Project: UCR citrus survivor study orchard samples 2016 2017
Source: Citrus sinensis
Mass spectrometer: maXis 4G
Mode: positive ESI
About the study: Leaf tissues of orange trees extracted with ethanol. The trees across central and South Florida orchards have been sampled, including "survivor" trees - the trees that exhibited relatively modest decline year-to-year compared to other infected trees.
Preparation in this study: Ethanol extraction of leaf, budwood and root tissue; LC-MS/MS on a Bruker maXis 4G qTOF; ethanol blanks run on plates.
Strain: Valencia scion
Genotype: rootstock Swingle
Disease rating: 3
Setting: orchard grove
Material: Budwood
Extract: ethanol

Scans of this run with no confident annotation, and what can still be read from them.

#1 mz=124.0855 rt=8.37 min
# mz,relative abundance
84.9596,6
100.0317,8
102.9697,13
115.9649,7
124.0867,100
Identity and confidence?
Likely inorganic or metal-containing ion. A better scan would help confirm this.

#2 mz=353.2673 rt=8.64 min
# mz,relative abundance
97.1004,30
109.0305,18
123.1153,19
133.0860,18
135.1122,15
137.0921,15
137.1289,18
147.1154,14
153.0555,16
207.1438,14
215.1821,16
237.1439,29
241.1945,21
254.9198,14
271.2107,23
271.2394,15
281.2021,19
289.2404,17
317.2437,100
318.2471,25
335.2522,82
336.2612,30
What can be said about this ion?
Best ion formula, uncertain: C21H37O4+. Some main peaks are unassigned, so the spectrum may be mixed.

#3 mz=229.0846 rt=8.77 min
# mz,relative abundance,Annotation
116.0007,3,
128.0577,2,
129.0687,6,C10H9+
131.0489,3,C9H7O+
139.0069,3,
155.0877,4,
158.0699,2,
159.0471,2,
164.0602,3,
171.0442,3,C11H7O2+
172.0451,3,
175.0370,29,C10H7O3+
176.0325,2,
177.0425,3,
185.0564,2,
186.9860,3,
187.0367,11,C11H7O3+
194.0513,3,
195.0265,2,
200.9489,5,
201.0529,6,C12H9O3+
229.0851,100,C14H13O3+ precursor
Identity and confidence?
Best ion formula, uncertain: C14H13O3+.
Possible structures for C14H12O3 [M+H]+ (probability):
angenomalin, C=C(C)C1Cc2c(ccc3ccc(=O)oc23)O1: 19%
2-prop-1-en-2-yl-2,3-dihydrofuro[2,3-g]chromen-6-one, C=C(C)C1Cc2cc3oc(=O)ccc3cc2O1: 6%
not listed: 75%

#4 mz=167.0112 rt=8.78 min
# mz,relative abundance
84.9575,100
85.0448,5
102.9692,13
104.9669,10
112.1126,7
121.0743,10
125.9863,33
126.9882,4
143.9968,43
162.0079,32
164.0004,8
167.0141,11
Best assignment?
Likely inorganic or metal-containing ion.

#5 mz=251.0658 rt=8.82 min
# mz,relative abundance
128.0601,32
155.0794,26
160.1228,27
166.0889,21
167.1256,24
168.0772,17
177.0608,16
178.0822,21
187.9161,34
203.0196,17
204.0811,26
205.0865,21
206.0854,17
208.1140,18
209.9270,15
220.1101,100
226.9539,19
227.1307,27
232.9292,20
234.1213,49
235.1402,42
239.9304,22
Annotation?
Best ion formula, uncertain: C14H12NaO3+. This ion alone may not settle the call.

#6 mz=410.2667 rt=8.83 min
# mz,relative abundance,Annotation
121.0269,71,C7H5O2+
122.0300,6,
136.0780,3,
163.1096,3,C11H15O+
180.0653,20,C9H10NO3+
181.0670,3,
259.0943,3,
315.3101,3,
330.8845,3,
330.9121,3,
332.8564,3,
334.1767,3,
338.8581,3,
342.2287,3,
352.8650,3,
370.8800,4,
375.8782,4,
381.2046,4,
387.0483,3,
388.8839,9,
389.8564,5,
410.2669,100,C26H36NO3+ precursor
What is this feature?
Best ion formula, uncertain: C26H36NO3+. A better scan would help confirm this.

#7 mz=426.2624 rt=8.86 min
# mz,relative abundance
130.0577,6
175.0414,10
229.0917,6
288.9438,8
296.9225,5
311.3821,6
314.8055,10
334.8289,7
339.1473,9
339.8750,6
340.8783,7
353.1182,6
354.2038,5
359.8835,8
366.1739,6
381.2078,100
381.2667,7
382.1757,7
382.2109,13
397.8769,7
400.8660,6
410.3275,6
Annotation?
Best ion formula, uncertain: C26H36NO4+. A better scan would help confirm this.

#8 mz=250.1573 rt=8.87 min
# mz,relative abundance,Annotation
128.0601,2,
168.0778,3,
180.0789,2,C13H10N+
181.0713,3,
181.0862,2,
189.7793,3,
193.0857,3,
194.0959,2,C14H12N+
196.0359,2,
205.0867,5,
206.0969,4,
207.1022,2,
208.1083,5,
219.1026,5,
220.1124,25,C16H14N+
221.1206,2,
232.0581,2,
232.1225,3,
234.1241,24,C17H16N+
235.1354,21,
243.0986,2,
250.1578,100,C18H20N+ precursor
Annotation?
Ion C18H20N+, likely [M+H]+ of C18H19N; structure open.
